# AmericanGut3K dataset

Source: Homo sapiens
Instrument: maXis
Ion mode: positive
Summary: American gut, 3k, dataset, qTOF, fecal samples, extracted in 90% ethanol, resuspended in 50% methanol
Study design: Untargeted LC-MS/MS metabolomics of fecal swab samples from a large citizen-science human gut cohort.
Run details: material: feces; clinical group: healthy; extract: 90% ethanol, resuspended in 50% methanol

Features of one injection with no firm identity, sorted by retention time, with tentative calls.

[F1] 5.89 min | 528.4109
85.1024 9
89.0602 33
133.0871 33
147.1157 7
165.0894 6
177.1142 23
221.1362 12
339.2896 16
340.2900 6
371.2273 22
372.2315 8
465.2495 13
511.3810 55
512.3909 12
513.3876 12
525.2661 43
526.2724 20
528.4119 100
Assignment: Tentative composition C26H58NO9+. This scan alone may not settle the call.

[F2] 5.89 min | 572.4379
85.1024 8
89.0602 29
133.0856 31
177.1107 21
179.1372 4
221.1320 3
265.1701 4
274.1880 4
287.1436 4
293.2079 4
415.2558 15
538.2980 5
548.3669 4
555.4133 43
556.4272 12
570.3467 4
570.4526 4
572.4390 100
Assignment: Composition C28H62NO10+; not identified further. This scan alone may not settle the call.

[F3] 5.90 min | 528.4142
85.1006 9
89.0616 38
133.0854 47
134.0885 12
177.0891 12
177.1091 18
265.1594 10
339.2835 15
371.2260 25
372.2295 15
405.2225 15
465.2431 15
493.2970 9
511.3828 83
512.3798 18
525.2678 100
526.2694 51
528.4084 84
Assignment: Low-mass fragments fit 85.1006 C6H13+. No confident formula. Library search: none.

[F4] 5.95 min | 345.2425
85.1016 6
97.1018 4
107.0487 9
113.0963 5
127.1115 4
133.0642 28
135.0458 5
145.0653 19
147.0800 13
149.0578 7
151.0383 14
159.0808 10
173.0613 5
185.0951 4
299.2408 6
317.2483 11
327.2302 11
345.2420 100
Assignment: Mass differences fit CO to 317.2483. Low-mass fragments fit 127.1115 C8H15O+, 113.0963 C7H13O+, 85.1016 C6H13+. No confident formula. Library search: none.

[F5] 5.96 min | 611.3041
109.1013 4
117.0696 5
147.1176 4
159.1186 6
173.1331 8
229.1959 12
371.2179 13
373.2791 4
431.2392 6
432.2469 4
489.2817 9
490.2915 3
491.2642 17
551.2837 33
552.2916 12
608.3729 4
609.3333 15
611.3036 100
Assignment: Mass differences fit C2H4O2 to 551.2837, C6H12O6 to 431.2392. Tentative composition C29H48NaO12+. This scan alone may not settle the call.

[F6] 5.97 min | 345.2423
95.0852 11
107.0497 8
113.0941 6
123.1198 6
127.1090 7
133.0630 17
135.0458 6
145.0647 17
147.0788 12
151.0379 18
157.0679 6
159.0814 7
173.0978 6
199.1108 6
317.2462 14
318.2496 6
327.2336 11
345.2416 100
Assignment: Mass differences fit CO to 317.2462. Ion C22H33O3+, likely [M+H]+ of C22H32O3; structure open.

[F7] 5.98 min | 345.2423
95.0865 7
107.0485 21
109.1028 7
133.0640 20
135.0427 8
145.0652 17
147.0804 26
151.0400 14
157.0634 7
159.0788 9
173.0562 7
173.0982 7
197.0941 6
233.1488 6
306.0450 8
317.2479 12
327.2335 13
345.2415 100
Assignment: Mass differences fit CO to 317.2479. Ion C22H33O3+, likely [M+H]+ of C22H32O3; structure open.

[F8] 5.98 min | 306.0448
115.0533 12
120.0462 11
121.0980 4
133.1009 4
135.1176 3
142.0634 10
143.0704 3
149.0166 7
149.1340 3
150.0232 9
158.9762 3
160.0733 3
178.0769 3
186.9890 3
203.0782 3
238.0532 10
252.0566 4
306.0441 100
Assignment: Tentative composition C16H14Cl2NO+.

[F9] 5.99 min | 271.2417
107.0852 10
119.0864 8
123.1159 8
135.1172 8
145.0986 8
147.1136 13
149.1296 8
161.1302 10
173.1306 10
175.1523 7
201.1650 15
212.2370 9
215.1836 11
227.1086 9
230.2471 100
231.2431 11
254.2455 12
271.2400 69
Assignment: Tentative composition C20H31+. This scan alone may not settle the call. Much of the strong signal is not assigned to this ion.

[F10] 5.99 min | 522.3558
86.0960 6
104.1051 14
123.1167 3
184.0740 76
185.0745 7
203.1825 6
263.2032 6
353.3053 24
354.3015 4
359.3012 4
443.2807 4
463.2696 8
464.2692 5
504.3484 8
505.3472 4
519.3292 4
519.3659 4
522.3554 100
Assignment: Composition C26H53NO7P+; not identified further.

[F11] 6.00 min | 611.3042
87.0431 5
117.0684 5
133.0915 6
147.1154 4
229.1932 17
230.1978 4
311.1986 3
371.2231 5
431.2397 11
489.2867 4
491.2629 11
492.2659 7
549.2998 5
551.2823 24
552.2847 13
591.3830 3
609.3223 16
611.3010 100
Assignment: Mass differences fit C2H4O2 to 551.2823, C6H12O6 to 431.2397. Ion C29H48NaO12+, likely [M+Na]+ of C29H48O12; structure open. This scan alone may not settle the call.

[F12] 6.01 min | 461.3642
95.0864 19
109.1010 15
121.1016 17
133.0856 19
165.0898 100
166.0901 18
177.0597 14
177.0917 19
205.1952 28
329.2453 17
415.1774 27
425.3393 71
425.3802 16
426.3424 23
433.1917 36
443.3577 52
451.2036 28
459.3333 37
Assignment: Tentative composition C29H49O4+. This scan alone may not settle the call.

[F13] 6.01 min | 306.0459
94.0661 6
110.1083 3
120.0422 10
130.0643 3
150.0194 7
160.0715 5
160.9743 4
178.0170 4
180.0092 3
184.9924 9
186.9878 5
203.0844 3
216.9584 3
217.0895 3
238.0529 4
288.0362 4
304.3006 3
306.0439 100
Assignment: Mass differences fit H2O to 288.0362. No confident formula. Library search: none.

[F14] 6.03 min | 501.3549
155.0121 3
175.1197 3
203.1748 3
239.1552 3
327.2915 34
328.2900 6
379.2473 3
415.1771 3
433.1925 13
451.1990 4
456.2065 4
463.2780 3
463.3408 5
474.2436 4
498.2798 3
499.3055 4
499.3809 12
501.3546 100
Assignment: Tentative composition C29H50NaO5+. Another ion of the same compound would help confirm this.

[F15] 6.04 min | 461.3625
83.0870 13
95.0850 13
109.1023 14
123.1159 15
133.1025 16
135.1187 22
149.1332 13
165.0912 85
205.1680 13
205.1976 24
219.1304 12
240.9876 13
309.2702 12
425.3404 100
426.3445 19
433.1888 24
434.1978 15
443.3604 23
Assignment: Mass differences fit 2 H2O to 425.3404. Composition C29H49O4+; not identified further.

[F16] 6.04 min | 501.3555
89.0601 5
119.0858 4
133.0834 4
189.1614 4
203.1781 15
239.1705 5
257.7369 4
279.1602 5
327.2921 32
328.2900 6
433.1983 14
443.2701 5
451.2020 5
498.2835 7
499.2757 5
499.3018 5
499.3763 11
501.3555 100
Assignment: Tentative composition C29H50NaO5+. Another ion of the same compound would help confirm this.

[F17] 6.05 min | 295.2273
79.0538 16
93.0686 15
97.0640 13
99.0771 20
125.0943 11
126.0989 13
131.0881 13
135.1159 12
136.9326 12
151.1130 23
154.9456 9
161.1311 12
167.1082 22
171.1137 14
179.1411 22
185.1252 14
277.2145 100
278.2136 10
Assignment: Composition C18H31O3+; not identified further.

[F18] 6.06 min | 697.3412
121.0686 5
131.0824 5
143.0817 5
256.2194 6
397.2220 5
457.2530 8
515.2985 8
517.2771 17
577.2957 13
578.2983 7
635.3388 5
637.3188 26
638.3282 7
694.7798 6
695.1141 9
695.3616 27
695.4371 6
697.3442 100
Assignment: Mass differences fit C2H4O2 to 637.3188, C6H12O6 to 517.2771. No confident formula. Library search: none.

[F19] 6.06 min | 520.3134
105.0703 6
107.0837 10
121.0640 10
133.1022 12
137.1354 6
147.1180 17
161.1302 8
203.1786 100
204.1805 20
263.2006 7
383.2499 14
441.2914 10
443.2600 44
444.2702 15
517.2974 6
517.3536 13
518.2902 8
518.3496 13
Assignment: Composition C25H46NO10+; not identified further. This scan alone may not settle the call.

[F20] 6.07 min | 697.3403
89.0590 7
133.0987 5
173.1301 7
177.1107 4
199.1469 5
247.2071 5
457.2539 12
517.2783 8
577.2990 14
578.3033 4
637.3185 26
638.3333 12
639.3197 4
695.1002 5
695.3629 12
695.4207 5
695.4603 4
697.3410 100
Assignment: Mass differences fit C2H4O2 to 637.3185, C6H12O6 to 517.2783. Tentative composition C33H54NaO14+.

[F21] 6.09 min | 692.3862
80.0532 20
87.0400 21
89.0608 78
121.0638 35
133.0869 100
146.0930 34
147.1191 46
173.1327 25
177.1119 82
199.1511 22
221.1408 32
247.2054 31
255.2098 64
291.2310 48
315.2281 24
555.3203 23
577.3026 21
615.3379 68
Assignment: Tentative composition C33H58NO14+.

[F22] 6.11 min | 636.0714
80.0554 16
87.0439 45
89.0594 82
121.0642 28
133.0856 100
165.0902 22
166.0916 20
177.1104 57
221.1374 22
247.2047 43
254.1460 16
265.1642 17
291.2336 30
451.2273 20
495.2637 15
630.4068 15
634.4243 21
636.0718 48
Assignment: Low-mass fragments fit 133.0856 C6H13O3+, 89.0594 C4H9O2+, 87.0439 C4H7O2+. No confident formula. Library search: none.

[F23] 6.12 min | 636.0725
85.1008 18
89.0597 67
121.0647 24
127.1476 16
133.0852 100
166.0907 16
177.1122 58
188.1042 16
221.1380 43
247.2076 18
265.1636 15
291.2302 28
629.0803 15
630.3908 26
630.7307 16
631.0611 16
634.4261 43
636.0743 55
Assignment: Low-mass fragments fit 127.1476 C9H19+, 121.0647 C8H9O+, 89.0597 C4H9O2+, 85.1008 C6H13+. No confident formula. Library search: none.

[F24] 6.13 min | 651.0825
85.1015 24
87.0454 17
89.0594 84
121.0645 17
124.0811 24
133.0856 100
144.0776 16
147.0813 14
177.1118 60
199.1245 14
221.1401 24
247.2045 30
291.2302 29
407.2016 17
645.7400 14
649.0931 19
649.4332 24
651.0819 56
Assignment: Low-mass fragments fit 133.0856 C6H13O3+, 121.0645 C8H9O+, 89.0594 C4H9O2+, 85.1015 C6H13+. No confident formula. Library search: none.

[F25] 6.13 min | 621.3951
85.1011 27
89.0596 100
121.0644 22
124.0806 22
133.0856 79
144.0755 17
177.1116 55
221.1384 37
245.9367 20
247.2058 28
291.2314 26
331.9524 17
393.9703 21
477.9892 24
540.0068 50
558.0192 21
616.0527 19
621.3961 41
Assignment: Low-mass fragments fit 133.0856 C6H13O3+, 121.0644 C8H9O+, 89.0596 C4H9O2+, 85.1011 C6H13+. No confident formula. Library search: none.
